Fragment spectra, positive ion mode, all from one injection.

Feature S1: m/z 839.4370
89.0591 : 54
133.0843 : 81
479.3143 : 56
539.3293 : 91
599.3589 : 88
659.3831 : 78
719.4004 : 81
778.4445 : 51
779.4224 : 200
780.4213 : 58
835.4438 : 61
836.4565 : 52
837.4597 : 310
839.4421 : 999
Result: Ion formula probably C41H68NaO16+. A better scan would help confirm this. Retention time: 6.7 min.

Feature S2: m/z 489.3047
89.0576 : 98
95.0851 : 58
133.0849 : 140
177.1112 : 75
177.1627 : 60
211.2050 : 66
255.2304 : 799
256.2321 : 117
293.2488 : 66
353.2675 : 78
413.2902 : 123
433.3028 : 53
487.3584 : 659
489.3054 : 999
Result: Ion formula probably C25H45O9+. This spectrum alone may not be enough to confirm it. Retention time: 6.8 min.
Fragment ions: 95.0851: C7H11+ | 133.0849: C6H13O3+ | 177.1627: C13H21+ | 211.2050: C14H27O+ | 255.2304: C16H31O2+ | 353.2675: C21H37O4+ loss of C4H8O5 | 413.2902: C23H41O6+ loss of C2H4O3 | 489.3054: C25H45O9+ precursor

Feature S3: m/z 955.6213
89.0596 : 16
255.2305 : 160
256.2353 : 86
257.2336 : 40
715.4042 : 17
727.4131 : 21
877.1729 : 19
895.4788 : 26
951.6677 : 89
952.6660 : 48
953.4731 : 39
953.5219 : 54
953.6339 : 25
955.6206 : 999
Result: The ion is C46H92NaO18+. Another ion of the same compound would help confirm this. Retention time: 6.8 min.

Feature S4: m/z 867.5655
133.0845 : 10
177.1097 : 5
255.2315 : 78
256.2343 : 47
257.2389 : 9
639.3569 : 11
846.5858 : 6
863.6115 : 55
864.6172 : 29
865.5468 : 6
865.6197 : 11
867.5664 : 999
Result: Ion formula probably C42H84NaO16+. Another ion of the same compound would help confirm this. Retention time: 6.8 min.

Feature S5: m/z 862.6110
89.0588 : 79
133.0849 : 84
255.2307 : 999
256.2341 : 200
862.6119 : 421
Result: Likely CCCCCCCCCCCCCC(=O)OCCOCCOCCOCCOCCOCCOCCOCCOCCOCCOCCOCCOCCOCCO or a close isomer (C42H84O16, [M+NH4]+). Class: Fatty Acyls. Retention time: 6.8 min.
Fragment ions: 89.0588: C4H9O2+ | 133.0849: C6H13O3+ | 255.2307: C16H31O2+ | 862.6119: C42H88NO16+ precursor
Candidates for C42H84O16 [M+NH4]+, with the chance of each: 77% CCCCCCCCCCCCCC(=O)OCCOCCOCCOCCOCCOCCOCCOCCOCCOCCOCCOCCOCCOCCO | 23% not listed

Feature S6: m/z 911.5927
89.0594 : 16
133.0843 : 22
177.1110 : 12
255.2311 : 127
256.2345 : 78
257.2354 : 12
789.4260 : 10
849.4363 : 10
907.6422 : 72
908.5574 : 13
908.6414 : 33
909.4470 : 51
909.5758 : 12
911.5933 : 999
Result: Likely CCCCCCCCCCCCCC(=O)OCCOCCOCCOCCOCCOCCOCCOCCOCCOCCOCCOCCOCCOCCOCCO or a close isomer (C44H88O17, [M+Na]+). Retention time: 6.8 min.

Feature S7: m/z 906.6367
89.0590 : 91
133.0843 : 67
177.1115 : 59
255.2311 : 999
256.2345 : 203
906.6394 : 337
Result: Likely CCCCCCCCCCCCCC(=O)OCCOCCOCCOCCOCCOCCOCCOCCOCCOCCOCCOCCOCCOCCOCCO or a close isomer (C44H88O17, [M+NH4]+). Retention time: 6.8 min.
Fragment ions: 89.0590: C4H9O2+ | 255.2311: C16H31O2+ | 906.6394: C44H92NO17+ precursor
Candidates for C44H88O17 [M+NH4]+, with the chance of each: 76% CCCCCCCCCCCCCC(=O)OCCOCCOCCOCCOCCOCCOCCOCCOCCOCCOCCOCCOCCOCCOCCO | 24% not listed

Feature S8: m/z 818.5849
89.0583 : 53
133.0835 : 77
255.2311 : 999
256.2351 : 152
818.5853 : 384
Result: Tentatively CCCCCCCCCCCCCC(=O)OCCOCCOCCOCCOCCOCCOCCOCCOCCOCCOCCOCCOCCO or a related isomer (C40H80O15, [M+NH4]+). A better scan would help confirm this. Retention time: 6.8 min.
Fragment ions: 255.2311: C16H31O2+ | 818.5853: C40H84NO15+ precursor
Candidates for C40H80O15 [M+NH4]+, with the chance of each: 64% CCCCCCCCCCCCCC(=O)OCCOCCOCCOCCOCCOCCOCCOCCOCCOCCOCCOCCOCCO | 36% not listed

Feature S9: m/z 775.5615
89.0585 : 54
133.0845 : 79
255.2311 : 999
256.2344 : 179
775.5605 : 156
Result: Ion formula probably C39H81O14+. The selected precursor is its M+2 isotope peak. Retention time: 6.8 min.

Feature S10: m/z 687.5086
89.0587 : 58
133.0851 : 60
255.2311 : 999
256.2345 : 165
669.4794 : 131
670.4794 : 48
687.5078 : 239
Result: Ion formula probably C35H73O12+. The selected precursor is its M+2 isotope peak. Retention time: 6.9 min.

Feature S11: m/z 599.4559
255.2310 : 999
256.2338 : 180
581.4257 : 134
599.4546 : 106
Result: Ion formula probably C31H65O10+. The selected precursor is its M+2 isotope peak. Retention time: 6.9 min.

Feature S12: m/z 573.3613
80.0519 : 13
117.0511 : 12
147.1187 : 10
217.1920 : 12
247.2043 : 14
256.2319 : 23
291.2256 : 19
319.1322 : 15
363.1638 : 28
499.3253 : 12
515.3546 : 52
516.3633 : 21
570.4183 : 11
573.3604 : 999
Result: The ion is C28H54NaO10+. A better scan would help confirm this. Retention time: 6.9 min.

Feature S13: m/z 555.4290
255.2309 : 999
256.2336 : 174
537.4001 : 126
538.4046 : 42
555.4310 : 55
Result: Ion formula probably C29H61O9+. The selected precursor is its M+2 isotope peak. Retention time: 6.9 min.

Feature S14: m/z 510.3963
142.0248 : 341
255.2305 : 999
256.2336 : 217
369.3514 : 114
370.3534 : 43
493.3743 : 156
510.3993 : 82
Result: Tentatively CCCCCCCCCCCCCC(=O)OCCOCCOCCOCCOCCOCCO or a related isomer (C26H52O8, [M+NH4]+). Class: Fatty Acyls. Retention time: 7.0 min.
Fragment ions: 142.0248: C6H6O4+• | 255.2305: C16H31O2+ | 493.3743: C26H53O8+ loss of NH3 | 510.3993: C26H56NO8+ precursor
Candidates for C26H52O8 [M+NH4]+, with the chance of each: 58% CCCCCCCCCCCCCC(=O)OCCOCCOCCOCCOCCOCCO | 42% not listed

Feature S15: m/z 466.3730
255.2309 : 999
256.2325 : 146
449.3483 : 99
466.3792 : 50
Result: Tentatively CCCCCCCCCCCCCC(=O)OCCOCCOCCOCCOCCO or a related isomer (C24H48O7, [M+NH4]+). Retention time: 7.0 min.
Fragment ions: 255.2309: C16H31O2+ | 449.3483: C24H49O7+ loss of NH3
Candidates for C24H48O7 [M+NH4]+, with the chance of each: 67% CCCCCCCCCCCCCC(=O)OCCOCCOCCOCCOCCO | 33% not listed

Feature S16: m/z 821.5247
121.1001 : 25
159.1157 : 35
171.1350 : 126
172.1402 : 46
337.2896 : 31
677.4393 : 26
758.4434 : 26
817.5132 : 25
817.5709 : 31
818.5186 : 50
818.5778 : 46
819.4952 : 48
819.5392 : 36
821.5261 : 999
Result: Ion formula probably C40H78NaO15+. A better scan would help confirm this. Retention time: 7.0 min.

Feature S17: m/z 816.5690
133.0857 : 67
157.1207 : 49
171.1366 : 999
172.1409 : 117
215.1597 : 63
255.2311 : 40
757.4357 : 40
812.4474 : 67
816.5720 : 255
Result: Tentatively CCCCCCCC(=O)OCCOCCOCCOCCOCCOCCOCCOCCOCCOCCOCCOCCOC(=O)CCCCCCC or a related isomer (C40H78O15, [M+NH4]+). A better scan would help confirm this. Retention time: 7.0 min.
Fragment ions: 133.0857: C6H13O3+ | 171.1366: C10H19O2+ | 255.2311: C16H31O2+ | 816.5720: C40H82NO15+ precursor
Candidates for C40H78O15 [M+NH4]+, with the chance of each: 39% CCCCCCCC(=O)OCCOCCOCCOCCOCCOCCOCCOCCOCCOCCOCCOCCOC(=O)CCCCCCC | 10% CCCCCCCCCC(=O)OCCOCCOCCOCCOCCOCCOCCOCCOCCOCCOCCOCCOC(=O)CCCCC | 10% CCCCC(CC)C(=O)OCCOCCOCCOCCOCCOCCOCCOCCOCCOCCOCCOCCOC(=O)C(CC)CCCC | 8% CCCCCCCC(=O)OCCOCCOCCOCCOCCOCCOCCOCCOCCOCCOCCOCCOC(=O)C(CC)CCCC | 33% not listed

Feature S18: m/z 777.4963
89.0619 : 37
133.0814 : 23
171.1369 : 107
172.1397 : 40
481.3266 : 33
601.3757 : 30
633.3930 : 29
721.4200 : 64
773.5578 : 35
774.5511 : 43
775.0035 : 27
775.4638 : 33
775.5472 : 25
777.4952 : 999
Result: Ion formula probably C38H74NaO14+. A better scan would help confirm this. Retention time: 7.0 min.

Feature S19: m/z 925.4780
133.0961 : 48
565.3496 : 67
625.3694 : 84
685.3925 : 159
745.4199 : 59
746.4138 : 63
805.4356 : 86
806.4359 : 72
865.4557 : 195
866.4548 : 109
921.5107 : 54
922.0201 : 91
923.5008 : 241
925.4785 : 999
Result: Ion formula probably C45H74NaO18+. A better scan would help confirm this. Retention time: 7.0 min.
Fragment ions: 565.3496: C33H50NaO6+ | 625.3694: C35H54NaO8+ | 806.4359: C41H67NaO14+• | 925.4785: C45H74NaO18+ precursor

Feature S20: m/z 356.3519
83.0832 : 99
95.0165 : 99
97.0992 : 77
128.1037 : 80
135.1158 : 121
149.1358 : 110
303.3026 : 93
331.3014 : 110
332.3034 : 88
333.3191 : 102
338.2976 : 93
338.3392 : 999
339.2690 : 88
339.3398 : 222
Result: Likely formula C22H45NO2 ([M+H]+, ion C22H46NO2+). Retention time: 7.1 min.
Fragment ions: 135.1158: C10H15+ | 303.3026: C22H39+ loss of 2 H2O + NH3 | 338.3392: C22H44NO+ loss of H2O

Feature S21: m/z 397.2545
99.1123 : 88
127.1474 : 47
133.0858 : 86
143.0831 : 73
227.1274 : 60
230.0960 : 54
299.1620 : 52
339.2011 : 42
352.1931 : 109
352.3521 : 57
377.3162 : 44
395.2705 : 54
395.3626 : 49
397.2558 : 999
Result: Ion formula probably C20H38NaO6+. Another ion of the same compound would help confirm this. Retention time: 7.1 min.

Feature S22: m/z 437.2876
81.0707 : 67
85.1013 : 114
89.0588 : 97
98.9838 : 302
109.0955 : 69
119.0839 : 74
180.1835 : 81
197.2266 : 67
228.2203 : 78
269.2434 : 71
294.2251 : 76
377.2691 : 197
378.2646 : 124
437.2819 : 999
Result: Fragments with one fitting formula: 89.0588 C4H9O2+, 85.1013 C6H13+, 81.0707 C6H9+. Often a marker: 89.0588 (polyethylene glycol unit); isomers are possible. Retention time: 7.3 min.

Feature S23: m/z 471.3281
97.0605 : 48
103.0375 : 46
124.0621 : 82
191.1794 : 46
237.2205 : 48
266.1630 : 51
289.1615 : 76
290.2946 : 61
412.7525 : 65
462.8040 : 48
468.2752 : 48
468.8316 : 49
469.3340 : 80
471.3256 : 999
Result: Ion formula probably C24H48NaO7+. Another ion of the same compound would help confirm this. Retention time: 7.3 min.

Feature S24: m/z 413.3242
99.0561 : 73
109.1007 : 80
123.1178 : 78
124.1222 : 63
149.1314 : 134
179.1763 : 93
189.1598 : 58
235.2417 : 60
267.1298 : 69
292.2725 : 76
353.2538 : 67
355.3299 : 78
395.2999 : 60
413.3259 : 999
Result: Ion formula probably C24H45O5+. A better scan would help confirm this. Retention time: 7.3 min.

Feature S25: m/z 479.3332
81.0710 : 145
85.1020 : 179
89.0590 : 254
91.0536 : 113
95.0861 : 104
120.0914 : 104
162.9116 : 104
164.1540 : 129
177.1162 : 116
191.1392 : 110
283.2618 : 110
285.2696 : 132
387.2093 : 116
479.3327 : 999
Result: Ion formula probably C28H47O6+. A better scan would help confirm this. Retention time: 7.3 min.

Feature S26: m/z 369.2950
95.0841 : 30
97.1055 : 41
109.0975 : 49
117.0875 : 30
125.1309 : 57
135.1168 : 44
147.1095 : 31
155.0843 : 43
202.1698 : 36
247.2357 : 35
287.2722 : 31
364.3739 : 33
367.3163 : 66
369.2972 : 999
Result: Ion formula probably C20H42NaO4+. Another ion of the same compound would help confirm this. Retention time: 7.3 min.

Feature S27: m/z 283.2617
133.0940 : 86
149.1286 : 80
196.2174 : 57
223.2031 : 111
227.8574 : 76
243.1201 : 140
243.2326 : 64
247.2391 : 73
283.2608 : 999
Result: The ion is C18H35O2+. A better scan would help confirm this. Retention time: 7.3 min.

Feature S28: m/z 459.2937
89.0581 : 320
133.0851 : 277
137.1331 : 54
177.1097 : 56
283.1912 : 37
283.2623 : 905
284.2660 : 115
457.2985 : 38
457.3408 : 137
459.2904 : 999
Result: Losses from the precursor: C6H8O6 to 283.2623. Fragments with one fitting formula: 137.1331 C10H17+. Retention time: 7.4 min.

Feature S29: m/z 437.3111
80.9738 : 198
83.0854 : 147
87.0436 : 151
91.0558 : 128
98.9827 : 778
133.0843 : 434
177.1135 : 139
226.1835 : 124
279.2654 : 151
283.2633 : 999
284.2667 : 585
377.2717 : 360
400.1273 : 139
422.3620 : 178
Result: Ion formula probably C22H45O8+. A better scan would help confirm this. Some main peaks are unassigned, so the spectrum may be mixed. Retention time: 7.4 min.

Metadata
Sample origin: Homo sapiens
Acquired on: maXis impact HD
Study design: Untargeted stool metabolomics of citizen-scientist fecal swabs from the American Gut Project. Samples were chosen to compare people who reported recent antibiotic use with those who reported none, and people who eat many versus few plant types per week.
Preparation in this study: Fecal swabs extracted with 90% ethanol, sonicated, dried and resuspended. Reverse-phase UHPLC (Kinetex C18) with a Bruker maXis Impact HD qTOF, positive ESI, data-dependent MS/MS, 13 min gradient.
Material: stool (fecal swab)
Extract: 90% ethanol-water
Method: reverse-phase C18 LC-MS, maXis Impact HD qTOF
Project: American Gut Phase 1 - Metabolomics
MassIVE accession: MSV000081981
